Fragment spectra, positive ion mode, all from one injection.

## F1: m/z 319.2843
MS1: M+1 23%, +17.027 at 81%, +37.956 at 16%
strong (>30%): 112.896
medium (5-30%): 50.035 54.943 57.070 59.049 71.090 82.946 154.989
Ion formula probably C18H39O4+. This ion alone may not settle the call. Some main peaks are unassigned, so the spectrum may be mixed. Retention time: 3.4 min. Energy setting: 35.

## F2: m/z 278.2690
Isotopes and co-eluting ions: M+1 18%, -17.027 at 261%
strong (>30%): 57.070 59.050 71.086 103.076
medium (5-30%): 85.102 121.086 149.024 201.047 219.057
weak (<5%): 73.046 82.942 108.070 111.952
[M+NH4]+ of C15H32O3; a weak lead is 1-[2-(2-methoxyethoxy)ethoxy]decane, CCCCCCCCCCOCCOCCOC or something close to it. Likely class: Organooxygen compounds. (p = 0.52). Retention time: 3.4 min. Energy setting: 35.
Candidates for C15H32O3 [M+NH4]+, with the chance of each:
1-[2-(2-methoxyethoxy)ethoxy]decane, CCCCCCCCCCOCCOCCOC (52%)
2-(1-decoxypropan-2-yloxy)ethanol, CCCCCCCCCCOCC(C)OCCO (4%)
something else (44%)
Annotated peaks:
121.086 C5H13O3+
103.076 C5H11O2+
85.102 C6H13+
71.086 C5H11+
59.050 C3H7O+
57.070 C4H9+

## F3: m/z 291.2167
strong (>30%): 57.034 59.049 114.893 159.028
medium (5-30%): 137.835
Ion formula probably C15H31O5+. The spectrum may be mixed. Retention time: 3.4 min. Energy setting: 35.

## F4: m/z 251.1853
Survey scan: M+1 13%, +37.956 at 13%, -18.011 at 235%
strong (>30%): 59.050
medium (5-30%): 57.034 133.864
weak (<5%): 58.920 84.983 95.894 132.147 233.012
[M+H]+ of C12H26O5; best candidate, uncertain: Tetrapropylene glycol, CC(O)COC(C)COC(C)COC(C)CO. Likely class: Organooxygen compounds. (p = 0.65). Retention time: 3.5 min. Energy setting: 35.
Candidates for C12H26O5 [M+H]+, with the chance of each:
Tetrapropylene glycol, CC(O)COC(C)COC(C)COC(C)CO (65%)
CC(O)COC(C)COCC(C)OCC(C)O (5%)
something else (30%)
Annotated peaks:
59.050 C3H7O+
57.034 C3H5O+

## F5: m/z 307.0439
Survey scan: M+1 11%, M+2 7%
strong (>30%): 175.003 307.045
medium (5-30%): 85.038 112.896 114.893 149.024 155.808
Likely Inosine, O=c1nc[nH]c2c1ncn2C1OC(CO)C(O)C1O or a close isomer (C10H12N4O5, [M+K]+). A better scan would help confirm this. (p = 0.74). Retention time: 3.4 min. Energy setting: 35.
Candidates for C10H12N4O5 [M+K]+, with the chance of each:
Inosine, O=c1nc[nH]c2c1ncn2C1OC(CO)C(O)C1O (31%)
something else (69%)
Annotated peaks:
307.045 C10H12KN4O5+ precursor
175.003 C5H4KN4O+

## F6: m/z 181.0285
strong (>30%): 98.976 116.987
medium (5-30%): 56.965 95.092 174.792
Likely inorganic or metal-containing ion. (p = 0.80). Retention time: 3.4 min. Energy setting: 35.

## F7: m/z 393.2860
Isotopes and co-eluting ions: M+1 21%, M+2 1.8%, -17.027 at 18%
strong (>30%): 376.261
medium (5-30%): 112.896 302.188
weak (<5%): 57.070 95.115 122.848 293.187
[M+NH4]+ of C21H33N3O3; a weak lead is CC(C)(C)C(=O)Nc1cc(NC(=O)C(C)(C)C)cc(NC(=O)C(C)(C)C)c1 or something close to it. Likely class: Benzene and substituted derivatives. (p = 0.51). Retention time: 3.4 min. Energy setting: 35.
Candidates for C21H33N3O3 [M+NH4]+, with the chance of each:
CC(C)(C)C(=O)Nc1cc(NC(=O)C(C)(C)C)cc(NC(=O)C(C)(C)C)c1 (36%)
something else (64%)
Annotated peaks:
376.261 C21H34N3O3+ (loss of NH3)
293.187 C16H25N2O3+

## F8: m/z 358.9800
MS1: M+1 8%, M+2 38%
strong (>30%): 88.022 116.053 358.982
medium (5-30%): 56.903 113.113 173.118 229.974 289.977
Likely aluminium adduct ion: AlC15H8O7S+. (p = 0.62). Retention time: 3.4 min. Energy setting: 35.

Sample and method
Organism or sample type: Vibrio cholerae
Acquired on: Thermo Fusion Orbitrap
Sample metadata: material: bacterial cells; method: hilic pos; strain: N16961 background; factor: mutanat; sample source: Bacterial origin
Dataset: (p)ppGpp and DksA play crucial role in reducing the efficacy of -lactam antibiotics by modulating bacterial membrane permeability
